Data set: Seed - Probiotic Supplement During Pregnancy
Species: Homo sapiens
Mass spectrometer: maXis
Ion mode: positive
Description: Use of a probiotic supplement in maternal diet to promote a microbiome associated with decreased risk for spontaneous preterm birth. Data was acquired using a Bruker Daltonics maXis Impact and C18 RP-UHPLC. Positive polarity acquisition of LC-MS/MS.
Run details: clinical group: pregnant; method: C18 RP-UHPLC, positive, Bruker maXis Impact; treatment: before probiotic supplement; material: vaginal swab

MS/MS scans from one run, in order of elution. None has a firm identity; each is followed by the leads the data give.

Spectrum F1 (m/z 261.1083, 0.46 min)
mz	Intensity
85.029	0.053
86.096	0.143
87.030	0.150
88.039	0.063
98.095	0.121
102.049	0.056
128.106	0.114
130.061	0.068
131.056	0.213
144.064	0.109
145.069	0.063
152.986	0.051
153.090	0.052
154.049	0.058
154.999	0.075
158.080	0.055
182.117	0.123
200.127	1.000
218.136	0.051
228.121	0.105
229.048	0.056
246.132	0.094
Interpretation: Low-mass fragments fit 98.095 C6H12N+, 88.039 C3H6NO2+, 86.096 C5H12N+, 85.029 C4H5O2+.

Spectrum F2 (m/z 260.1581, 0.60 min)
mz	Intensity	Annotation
83.059	0.362	C4H7N2+
84.043	1.000	C4H6NO+
86.095	0.553	C5H12N+
87.099	0.061
128.000	0.059
129.065	0.090	C5H9N2O2+
130.999	0.054
132.099	0.380	C6H14NO2+
169.131	0.067	C9H17N2O+ loss of C2H5NO3
196.143	0.256	C10H18N3O+ loss of CH2O2 + H2O
197.128	0.371	C10H17N2O2+ loss of CH5NO2
242.149	0.362	C11H20N3O3+ loss of H2O
243.148	0.058
Interpretation: [M+H]+ of C11H21N3O4; a weak lead is Gln-Leu, CC(C)CC(NC(=O)C(N)CCC(N)=O)C(=O)O or something close to it. Likely class: Carboxylic acids and derivatives.
Candidates for C11H21N3O4 [M+H]+, with the chance of each: Gln-Leu, CC(C)CC(NC(=O)C(N)CCC(N)=O)C(=O)O, p=0.54; Gln-Ile, CCC(C)C(NC(=O)C(N)CCC(N)=O)C(=O)O, p=0.05; other, p=0.41

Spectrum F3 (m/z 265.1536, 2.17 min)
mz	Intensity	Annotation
72.080	0.481	C4H10N+
116.069	0.085	C5H10NO2+
120.080	1.000	C8H10N+
121.082	0.090
166.084	0.146	C9H12NO2+ loss of C5H9NO
192.086	0.035
Interpretation: Ion C14H21N2O3+, likely [M+H]+ of C14H20N2O3; structure open. Likely class: Carboxylic acids and derivatives.
Candidates for C14H20N2O3 [M+H]+, with the chance of each: Valylphenylalanine, CC(C)C(N)C(=O)NC(Cc1ccccc1)C(=O)O, p=0.10; other, p=0.90

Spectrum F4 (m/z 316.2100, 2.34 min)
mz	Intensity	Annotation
102.090	0.169	C5H12NO+
105.031	0.404	C7H5O+
106.035	0.060
149.058	1.000	C9H9O2+
150.060	0.062
316.210	0.052	C16H30NO5+ (precursor)
Interpretation: Tentatively the lipid CAR 9:1;O (C16H29NO5, [M+H]+). A better scan would help confirm this.

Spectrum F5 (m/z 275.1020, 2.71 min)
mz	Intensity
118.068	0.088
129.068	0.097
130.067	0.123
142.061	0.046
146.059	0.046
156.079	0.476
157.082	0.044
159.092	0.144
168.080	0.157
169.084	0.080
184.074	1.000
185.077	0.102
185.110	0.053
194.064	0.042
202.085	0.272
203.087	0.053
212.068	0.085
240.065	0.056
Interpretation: Candidate ion formulas, none certain: C14H15N2O4+ 0.63. Top candidate: [M+H]+ of C14H14N2O4. Assuming C14H15N2O4+: assigned ions: 240.065 C14H10NO3+, 212.068 C13H10NO2+, 202.085 C12H12NO2+, 184.074 C12H10NO+, 168.080 C12H10N+, 159.092 C10H11N2+, 156.079 C11H10N+, 146.059 C9H8NO+, 129.068 C10H9+.

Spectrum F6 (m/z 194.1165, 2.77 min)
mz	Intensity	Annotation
91.056	0.078
93.065	0.036
103.053	0.351	C8H7+ loss of C3H9NO2
107.048	0.100	C7H7O+ loss of C4H9NO
119.074	0.030
120.079	1.000	C8H10N+ loss of C3H6O2
121.083	0.122
135.045	0.078
136.050	0.038
177.023	0.030
Interpretation: [M+H]+ of C11H15NO2; best candidate, uncertain: Ethyl L-phenylalanate, CCOC(=O)C(N)Cc1ccccc1. Likely class: Carboxylic acids and derivatives.
Candidates for C11H15NO2 [M+H]+, with the chance of each: Ethyl L-phenylalanate, CCOC(=O)C(N)Cc1ccccc1, p=0.63; other, p=0.37

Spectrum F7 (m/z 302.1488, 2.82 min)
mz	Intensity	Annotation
70.065	0.026
114.055	0.090	C5H8NO2+
116.070	0.050	C5H10NO2+
117.055	0.058	C5H9O3+
120.082	0.025
123.042	0.095
124.047	0.034
125.070	0.034
130.065	0.170	C9H8N+
132.078	0.341	C9H10N+
139.036	0.038
142.063	0.084	C10H8N+
143.063	0.026
144.080	0.057	C10H10N+
147.044	0.074	C9H7O2+
151.037	0.096	C8H7O3+
152.042	0.032
159.090	1.000	C10H11N2+
160.094	0.134
161.058	0.057	C10H9O2+
163.037	0.040	C9H7O3+
165.051	0.045
170.059	0.166	C11H8NO+
171.064	0.052
173.078	0.034
285.122	0.033
Interpretation: Likely trp-pro, NC(Cc1c[nH]c2ccccc12)C(=O)N1CCCC1C(=O)O or a close isomer (C16H19N3O3, [M+H]+). Likely class: Carboxylic acids and derivatives.
Candidates for C16H19N3O3 [M+H]+, with the chance of each: trp-pro, NC(Cc1c[nH]c2ccccc12)C(=O)N1CCCC1C(=O)O, p=0.83; other, p=0.17

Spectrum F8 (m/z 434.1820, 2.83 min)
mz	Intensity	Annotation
120.079	0.056	C8H10N+
123.042	0.163	C7H7O2+
139.039	0.085	C7H7O3+
147.043	0.175	C9H7O2+
151.037	0.743	C8H7O3+
152.044	0.135
153.054	0.103	C8H9O3+
163.040	0.045
165.052	0.094	C9H9O3+
172.069	0.041
181.048	0.119	C9H9O4+
193.048	0.088	C10H9O4+
207.067	0.110
215.073	0.046	C6H15O8+
285.075	0.082	C16H13O5+
303.085	1.000	C16H15O6+
304.089	0.208
305.085	0.053
320.964	0.055
Interpretation: Ion formula probably C22H28NO8+.

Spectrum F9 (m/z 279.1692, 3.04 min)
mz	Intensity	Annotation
93.069	0.036
103.053	0.137	C8H7+
105.032	0.028
114.067	0.029
120.080	1.000	C8H10N+
121.084	0.110
152.024	0.032
180.017	0.041
Interpretation: [M+H]+ of C15H22N2O3; a weak lead is 2-[[(2S)-2-amino-3-phenylpropanoyl]amino]hexanoic acid, CCCCC(NC(=O)C(N)Cc1ccccc1)C(=O)O or something close to it. Likely class: Carboxylic acids and derivatives.

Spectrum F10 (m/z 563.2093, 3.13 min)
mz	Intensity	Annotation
173.090	0.030
185.037	0.047
202.057	0.043
203.053	0.190	C8H11O6+
204.075	0.125
217.133	0.024
219.071	0.023
225.114	0.023
249.112	0.036	C14H17O4+
270.142	0.026
310.172	0.024
337.100	0.038	C18H18NaO5+
353.101	0.074
353.137	0.161
354.137	0.037
371.124	0.030
383.148	0.076
386.117	0.023
401.157	0.044
515.155	0.058
563.210	1.000	C26H36NaO12+ (precursor)
Interpretation: Ion formula probably C26H36NaO12+.

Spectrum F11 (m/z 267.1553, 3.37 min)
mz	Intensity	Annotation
128.063	0.009
131.083	0.013
249.146	0.136	C13H22NaO3+ loss of H2O
250.149	0.046
265.142	0.066
267.155	1.000	C13H24NaO4+ (precursor)
Interpretation: [M+Na]+ of C13H24O4; a weak lead is Brassylic acid, O=C(O)CCCCCCCCCCCC(=O)O or something close to it.
Candidates for C13H24O4 [M+Na]+, with the chance of each: Brassylic acid, O=C(O)CCCCCCCCCCCC(=O)O, p=0.40; 7-Megastigmene-3,5,6,9-tetraol, CC(O)C=CC1(O)C(C)(C)CC(O)CC1(C)O, p=0.03; other, p=0.57

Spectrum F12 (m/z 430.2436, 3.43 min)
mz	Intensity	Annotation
81.068	0.053	C6H9+
84.082	0.025
99.042	0.074	C5H7O2+
102.090	0.084	C5H12NO+
115.038	0.143	C5H7O3+ (*C(=O)CCC(=O)OC)
123.115	0.077	C9H15+
159.064	0.291	C7H11O4+ (*CCOC(=O)CCC(=O)OC)
176.092	0.059	C7H14NO4+
216.121	1.000	C10H18NO4+
217.126	0.111
242.137	0.070	C12H20NO4+
298.200	0.027
430.242	0.089	C21H36NO8+ (precursor)
Interpretation: [M+H]+ of C21H35NO8, probably COC(=O)CCC(=O)OCCN1C(C)(C)CC(OC(=O)CCC(=O)OC)CC1(C)C. Likely class: Carboxylic acids and derivatives.
Candidates for C21H35NO8 [M+H]+, with the chance of each: COC(=O)CCC(=O)OCCN1C(C)(C)CC(OC(=O)CCC(=O)OC)CC1(C)C, p=0.78; other, p=0.22

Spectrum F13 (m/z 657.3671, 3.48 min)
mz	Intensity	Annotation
155.079	0.022
249.110	0.022
321.133	0.021	C17H21O6+
657.366	1.000	C28H58NaO15+ (precursor)
Interpretation: [M+Na]+ of C28H58O15, probably HO-PEG14-OH, OCCOCCOCCOCCOCCOCCOCCOCCOCCOCCOCCOCCOCCOCCO. Likely class: Organooxygen compounds. Another ion of the same compound would help confirm this.

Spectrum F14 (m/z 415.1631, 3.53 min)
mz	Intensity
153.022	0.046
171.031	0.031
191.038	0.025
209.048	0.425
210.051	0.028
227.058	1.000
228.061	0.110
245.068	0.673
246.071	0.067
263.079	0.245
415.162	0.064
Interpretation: Probably not a sample metabolite as such: calcium adduct ion, CaC18H31O8+. A better scan would help confirm this.

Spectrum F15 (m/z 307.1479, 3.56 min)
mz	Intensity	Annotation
99.081	0.034	C6H11O+
107.050	0.025
137.045	0.429	C4H9O5+
209.048	0.041
227.060	0.046
245.067	0.025
289.139	0.085	C15H22NaO4+ loss of H2O
290.144	0.029
307.150	1.000	C15H24NaO5+ (precursor)
Interpretation: Ion formula probably C15H24NaO5+. A better scan would help confirm this.
